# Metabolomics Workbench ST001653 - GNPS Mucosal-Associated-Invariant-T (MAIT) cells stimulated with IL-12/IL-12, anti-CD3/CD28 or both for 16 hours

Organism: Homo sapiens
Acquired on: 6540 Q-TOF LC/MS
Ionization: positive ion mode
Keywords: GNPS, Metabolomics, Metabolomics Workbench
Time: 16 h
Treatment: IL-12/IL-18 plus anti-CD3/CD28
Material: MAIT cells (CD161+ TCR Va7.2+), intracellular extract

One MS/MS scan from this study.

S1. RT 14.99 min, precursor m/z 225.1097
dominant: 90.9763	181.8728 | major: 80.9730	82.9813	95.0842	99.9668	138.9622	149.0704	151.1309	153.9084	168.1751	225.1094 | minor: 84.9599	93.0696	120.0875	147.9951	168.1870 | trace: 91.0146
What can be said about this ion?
Ion formula probably C10H18NaO4+. This scan alone may not settle the call. Some main peaks are unassigned, so the spectrum may be mixed.
